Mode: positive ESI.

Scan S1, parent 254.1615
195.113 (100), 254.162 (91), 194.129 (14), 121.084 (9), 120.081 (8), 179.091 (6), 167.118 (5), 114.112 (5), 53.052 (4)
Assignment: Assigned ions: 195.113 C10H15N2O2+, 194.129 C10H16N3O+. [M+H]+ of C11H19N5O2; a weak lead is Verpacamide A, NC(N)=NCCCC1NC(=O)C2CCCN2C1=O or something close to it. Class: Carboxylic acids and derivatives. Confidence 0.57. RT 0.4 min.
Candidates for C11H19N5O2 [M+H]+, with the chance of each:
- Verpacamide A, NC(N)=NCCCC1NC(=O)C2CCCN2C1=O, p=57%
- other, p=43%

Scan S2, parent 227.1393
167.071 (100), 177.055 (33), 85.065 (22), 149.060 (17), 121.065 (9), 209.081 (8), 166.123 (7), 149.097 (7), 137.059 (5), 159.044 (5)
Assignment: Ion formula probably C11H19N2O3+. This spectrum alone may not be enough to confirm it. Confidence 0.68. RT 0.4 min.

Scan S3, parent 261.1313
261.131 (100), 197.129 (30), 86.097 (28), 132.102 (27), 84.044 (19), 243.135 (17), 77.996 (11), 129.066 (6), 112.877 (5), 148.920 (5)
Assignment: Fragments with one fitting formula: 132.102 C6H14NO2+, 86.097 C5H12N+, 84.044 C4H6NO+. Often a marker: 86.097 (leucine or isoleucine immonium), 84.044 (glutamate or glutamine fragment); isomers are possible. No confident formula. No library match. RT 0.6 min.

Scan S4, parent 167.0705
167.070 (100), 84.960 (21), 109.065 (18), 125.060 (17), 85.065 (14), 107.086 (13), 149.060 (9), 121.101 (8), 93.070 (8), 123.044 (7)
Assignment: Losses from the precursor: H2O to 149.060, C2H2O to 125.060, C2H2O3 to 93.070. Assigned ions: 149.060 C9H9O2+, 125.060 C7H9O2+, 109.065 C7H9O+, 85.065 C5H9O+. The ion is C9H11O3+. May be an in-source fragment. Confidence 1.00. RT 0.6 min.

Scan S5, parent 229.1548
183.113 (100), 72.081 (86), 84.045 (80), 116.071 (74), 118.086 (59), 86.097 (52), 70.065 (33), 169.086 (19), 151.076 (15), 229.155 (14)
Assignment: Losses from the precursor: C2H6O to 183.113. Peaks explained: 183.113 C9H15N2O2+, 84.045 C4H6NO+, 72.081 C4H10N+. C11H21N2O3+; most likely C11H20N2O3 as [M+H]+. No structure assigned. Confidence 0.86. RT 0.7 min.

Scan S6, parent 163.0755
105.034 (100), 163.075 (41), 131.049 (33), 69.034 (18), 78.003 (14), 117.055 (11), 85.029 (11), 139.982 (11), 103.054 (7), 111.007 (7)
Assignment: Losses from the precursor: CH4O to 131.049, C6H6 to 85.029. Fragment formulas: 131.049 C9H7O+, 105.034 C7H5O+, 103.054 C8H7+, 85.029 C4H5O2+, 69.034 C4H5O+. C10H11O2+; most likely C10H10O2 as [M+H]+. No structure assigned. Confidence 0.87. RT 0.8 min.
Candidates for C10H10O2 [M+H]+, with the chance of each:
- Benzoylacetone, CC(=O)CC(=O)c1ccccc1, p=37%
- other, p=63%

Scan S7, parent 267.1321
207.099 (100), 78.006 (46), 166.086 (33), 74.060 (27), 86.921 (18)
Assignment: Fragments with one fitting formula: 74.060 C3H8NO+. No confident formula. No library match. RT 0.9 min.

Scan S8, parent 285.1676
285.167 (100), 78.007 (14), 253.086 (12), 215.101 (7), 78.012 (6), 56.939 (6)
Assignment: Ion formula probably C13H26NaO5+. A better scan would help confirm this. RT 0.9 min.

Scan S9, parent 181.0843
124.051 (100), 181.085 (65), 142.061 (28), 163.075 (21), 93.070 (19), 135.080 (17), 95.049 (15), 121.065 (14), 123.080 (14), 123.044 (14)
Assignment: Assigned ions: 163.075 C10H11O2+, 93.070 C7H9+. Ion formula probably C10H13O3+. RT 1.1 min.

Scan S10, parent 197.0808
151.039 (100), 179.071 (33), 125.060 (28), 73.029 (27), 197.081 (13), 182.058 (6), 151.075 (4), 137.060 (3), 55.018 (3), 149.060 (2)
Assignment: Losses from the precursor: H2O to 179.071, C2H6O to 151.039. Fragments: 179.071 C10H11O3+, 151.039 C8H7O3+, 125.060 C7H9O2+, 73.029 C3H5O2+. [M+H]+ of C10H12O4; best candidate, uncertain: beta-Hydroxypropiovanillone, COc1cc(C(=O)CCO)ccc1O. Class: Organooxygen compounds. Confidence 0.58. RT 2.1 min.
Candidates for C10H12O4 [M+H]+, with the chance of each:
- beta-Hydroxypropiovanillone, COc1cc(C(=O)CCO)ccc1O, p=58%
- 3-hydroxy-1-(3-hydroxy-4-methoxyphenyl)propan-1-one, COc1ccc(C(=O)CCO)cc1O, p=3%
- other, p=39%

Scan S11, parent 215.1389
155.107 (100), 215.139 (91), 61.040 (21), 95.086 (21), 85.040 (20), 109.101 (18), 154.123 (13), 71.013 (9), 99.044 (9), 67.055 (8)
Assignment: Peaks explained: 155.107 C9H15O2+, 95.086 C7H11+, 85.040 C3H5N2O+. [M+H]+ of C10H18N2O3; best candidate, uncertain: Dethiobiotin, CC1NC(=O)NC1CCCCCC(=O)O. Confidence 0.57. RT 2.1 min.
Candidates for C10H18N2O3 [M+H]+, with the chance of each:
- Dethiobiotin, CC1NC(=O)NC1CCCCCC(=O)O, p=57%
- other, p=43%

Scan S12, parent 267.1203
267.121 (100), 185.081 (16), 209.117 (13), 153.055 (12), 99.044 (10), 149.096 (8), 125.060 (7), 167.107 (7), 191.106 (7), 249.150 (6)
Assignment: Ion formula probably C12H20NaO5+. A better scan would help confirm this. Confidence 0.70. RT 2.1 min.

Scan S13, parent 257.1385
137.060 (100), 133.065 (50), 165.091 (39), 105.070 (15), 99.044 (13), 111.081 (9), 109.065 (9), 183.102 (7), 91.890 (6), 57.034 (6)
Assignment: Fragments: 165.091 C10H13O2+, 137.060 C8H9O2+, 133.065 C9H9O+, 105.070 C8H9+. [M+H]+ of C13H20O5; best candidate, uncertain: 2-[4-(3-Hydroxypropyl)-2-methoxyphenoxy]-1,3-propanediol, COc1cc(CCCO)ccc1OC(CO)CO. Confidence 0.62. RT 2.2 min.
Candidates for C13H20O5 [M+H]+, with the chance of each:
- 2-[4-(3-Hydroxypropyl)-2-methoxyphenoxy]-1,3-propanediol, COc1cc(CCCO)ccc1OC(CO)CO, p=62%
- other, p=38%

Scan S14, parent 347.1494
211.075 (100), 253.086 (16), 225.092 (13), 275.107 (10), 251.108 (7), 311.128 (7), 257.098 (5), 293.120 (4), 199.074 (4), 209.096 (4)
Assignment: Fragments: 275.107 C19H15O2+, 253.086 C16H13O3+, 225.092 C15H13O2+, 211.075 C14H11O2+. C19H23O6+; most likely C19H22O6 as [M+H]+. No structure assigned. Confidence 0.77. RT 2.2 min.
Candidates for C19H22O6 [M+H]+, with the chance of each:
- Oc1ccc2cc1-c1cc(ccc1O)CC(O)C(O)CC(O)C(O)C2, p=48%
- Oc1ccc2cc1-c1cc(ccc1O)CC(O)C(O)C(O)CC(O)C2, p=8%
- other, p=44%

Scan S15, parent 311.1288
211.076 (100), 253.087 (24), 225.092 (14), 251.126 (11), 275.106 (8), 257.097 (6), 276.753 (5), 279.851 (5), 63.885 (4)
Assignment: Fragments: 275.106 C19H15O2+, 257.097 C19H13O+, 253.087 C16H13O3+, 225.092 C15H13O2+, 211.076 C14H11O2+. C19H19O4+; most likely C19H18O4 as [M+H]+. No structure assigned. Confidence 0.80. RT 2.2 min.
Candidates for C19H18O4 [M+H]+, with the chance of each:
- O=C1CCc2ccc(O)c(c2)-c2cc(ccc2O)CCC(=O)C1 (in silico), p=11%
- O=C1C=CC(O)Cc2ccc(O)c(c2)-c2cc(ccc2O)CC1, p=6%
- other, p=83%

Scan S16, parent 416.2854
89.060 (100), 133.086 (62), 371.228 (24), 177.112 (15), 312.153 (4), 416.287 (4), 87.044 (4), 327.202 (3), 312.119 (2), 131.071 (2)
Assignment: Losses from the precursor: C2H7N to 371.228. Assigned ions: 371.228 C16H35O9+, 177.112 C8H17O4+, 133.086 C6H13O3+, 89.060 C4H9O2+. C18H42NO9+; most likely C18H38O9 as [M+NH4]+. No structure assigned. Confidence 0.83. RT 2.3 min.
Candidates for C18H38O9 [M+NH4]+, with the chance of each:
- 3,6,9,12,15,18,21,24-octaoxahexacosan-1-ol, CCOCCOCCOCCOCCOCCOCCOCCOCCO, p=41%
- other, p=59%

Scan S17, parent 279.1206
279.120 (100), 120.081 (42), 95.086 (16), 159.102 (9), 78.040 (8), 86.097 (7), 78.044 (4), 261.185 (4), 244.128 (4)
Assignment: Fragments with one fitting formula: 159.102 C8H15O3+, 120.081 C8H10N+, 95.086 C7H11+. Often a marker: 120.081 (phenylalanine immonium); isomers are possible. No confident formula. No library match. RT 2.3 min.

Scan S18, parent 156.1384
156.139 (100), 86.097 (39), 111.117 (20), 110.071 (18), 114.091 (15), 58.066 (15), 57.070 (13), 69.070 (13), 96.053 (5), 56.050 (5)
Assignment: Losses from the precursor: C3H6 to 114.091, CH3NO to 111.117. Likely the lipid FA 9:1 amide (C9H17NO, [M+H]+). Confidence 0.76. RT 2.3 min.

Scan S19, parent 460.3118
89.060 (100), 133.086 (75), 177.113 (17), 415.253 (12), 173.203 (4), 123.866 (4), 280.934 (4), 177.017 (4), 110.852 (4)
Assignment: Main product ions: 177.113 C8H17O4+, 133.086 C6H13O3+, 89.060 C4H9O2+. [M+NH4]+ of C20H42O10; best candidate, uncertain: PEG-10EO, CCOCCOCCOCCOCCOCCOCCOCCOCCOCCO. Class: Organooxygen compounds. Confidence 0.53. RT 2.5 min.
Candidates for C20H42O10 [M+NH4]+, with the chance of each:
- PEG-10EO, CCOCCOCCOCCOCCOCCOCCOCCOCCOCCO, p=53%
- other, p=47%

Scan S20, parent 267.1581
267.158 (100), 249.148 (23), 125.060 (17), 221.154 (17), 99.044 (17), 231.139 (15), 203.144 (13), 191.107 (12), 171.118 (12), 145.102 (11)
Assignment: Losses from the precursor: H2O to 249.148. Fragments with one fitting formula: 125.060 C7H9O2+, 99.044 C5H7O2+. No confident formula. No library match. RT 2.5 min.

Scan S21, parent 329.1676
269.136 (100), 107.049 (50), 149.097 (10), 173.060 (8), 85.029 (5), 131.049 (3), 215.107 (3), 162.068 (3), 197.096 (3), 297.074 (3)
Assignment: Fragments with one fitting formula: 149.097 C10H13O+, 107.049 C7H7O+. No confident formula. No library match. RT 2.5 min.

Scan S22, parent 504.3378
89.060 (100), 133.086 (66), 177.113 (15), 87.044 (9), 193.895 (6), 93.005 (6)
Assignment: Peaks explained: 177.113 C8H17O4+, 133.086 C6H13O3+, 89.060 C4H9O2+, 87.044 C4H7O2+. [M+NH4]+ of C22H46O11; best candidate, uncertain: CCOCCOCCOCCOCCOCCOCCOCCOCCOCCOCCO. Confidence 0.63. RT 2.5 min.
Candidates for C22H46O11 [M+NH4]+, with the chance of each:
- CCOCCOCCOCCOCCOCCOCCOCCOCCOCCOCCO, p=63%
- OCCOCCOCCOCCOCCCCOCCOCCOCCOCCOCCO, p=3%
- other, p=34%

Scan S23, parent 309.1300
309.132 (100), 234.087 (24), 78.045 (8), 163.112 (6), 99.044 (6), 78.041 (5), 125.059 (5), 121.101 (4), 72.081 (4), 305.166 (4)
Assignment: C14H22NaO6+; most likely C14H22O6 as [M+Na]+. No structure assigned. A better scan would help confirm this. Confidence 0.90. RT 2.6 min.
Candidates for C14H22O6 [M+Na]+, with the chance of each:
- COc1cc(CCCO)cc(OC)c1OC(CO)CO, p=42%
- other, p=58%

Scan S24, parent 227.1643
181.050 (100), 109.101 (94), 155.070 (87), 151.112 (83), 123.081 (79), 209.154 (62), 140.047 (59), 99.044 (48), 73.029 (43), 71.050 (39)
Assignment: Losses from the precursor: H2O to 209.154. Fragment formulas: 155.070 C8H11O3+, 109.101 C8H13+. C13H23O3+; most likely C13H22O3 as [M+H]+. No structure assigned. Confidence 0.97. RT 2.7 min.

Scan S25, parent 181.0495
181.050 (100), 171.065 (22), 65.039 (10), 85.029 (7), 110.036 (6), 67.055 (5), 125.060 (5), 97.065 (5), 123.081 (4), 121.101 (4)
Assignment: Fragment formulas: 85.029 C4H5O2+, 65.039 C5H5+. [M+H-H2O]+ of C9H10O5; best candidate, uncertain: Syringic acid, COc1cc(C(=O)O)cc(OC)c1O. Confidence 0.56. RT 2.7 min.
Candidates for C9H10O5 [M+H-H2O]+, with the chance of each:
- Syringic acid, COc1cc(C(=O)O)cc(OC)c1O, p=56%
- 3-Hydroxy-4,5-dimethoxybenzoic acid, COc1cc(C(=O)O)cc(O)c1OC, p=5%
- other, p=39%

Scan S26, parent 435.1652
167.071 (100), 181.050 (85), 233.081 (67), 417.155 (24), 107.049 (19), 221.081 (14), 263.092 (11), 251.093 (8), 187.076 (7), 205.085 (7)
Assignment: Losses from the precursor: H2O to 417.155. Peaks explained: 181.050 C9H9O4+, 167.071 C9H11O3+. [M+H]+ of C22H26O9; best candidate, uncertain: Ciwujiatone, COc1cc(C(=O)C2COC(c3cc(OC)c(O)c(OC)c3)C2CO)cc(OC)c1O. Confidence 0.62. RT 2.7 min.
Candidates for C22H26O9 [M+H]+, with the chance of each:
- Ciwujiatone, COc1cc(C(=O)C2COC(c3cc(OC)c(O)c(OC)c3)C2CO)cc(OC)c1O, p=62%
- other, p=38%

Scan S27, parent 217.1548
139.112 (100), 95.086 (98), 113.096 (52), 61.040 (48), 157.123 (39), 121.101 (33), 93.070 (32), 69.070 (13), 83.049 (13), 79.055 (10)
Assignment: C10H21N2O3+; most likely C10H20N2O3 as [M+H]+. No structure assigned. Confidence 0.79. RT 2.7 min.

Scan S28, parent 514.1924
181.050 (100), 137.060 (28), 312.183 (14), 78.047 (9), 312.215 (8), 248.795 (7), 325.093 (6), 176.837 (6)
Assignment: Main product ions: 181.050 C9H9O4+, 137.060 C8H9O2+. [M+NH4]+ of C23H28O12; a weak lead is COc1cc(CO)ccc1OC1OC(COC(=O)c2cc(OC)c(O)c(OC)c2)C(O)C(O)C1O or something close to it. Confidence 0.54. RT 2.8 min.
Candidates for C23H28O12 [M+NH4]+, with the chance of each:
- COc1cc(CO)ccc1OC1OC(COC(=O)c2cc(OC)c(O)c(OC)c2)C(O)C(O)C1O, p=54%
- other, p=46%

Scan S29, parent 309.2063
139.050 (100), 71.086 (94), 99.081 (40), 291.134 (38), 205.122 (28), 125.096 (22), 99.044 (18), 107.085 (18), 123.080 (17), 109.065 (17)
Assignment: Fragments: 99.081 C6H11O+, 71.086 C5H11+. The ion is C18H29O4+. Confidence 0.93. RT 2.8 min.

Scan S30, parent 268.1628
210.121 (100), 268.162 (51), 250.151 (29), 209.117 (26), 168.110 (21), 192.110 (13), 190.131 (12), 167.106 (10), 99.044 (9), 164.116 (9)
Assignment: The ion is C15H23O4+. What was isolated is the M+1 isotope of that ion. RT 2.9 min.

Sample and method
Source: Homo sapiens
Instrument: Q Exactive
Material: skin swab
Study: Pharm vs Control Skin study
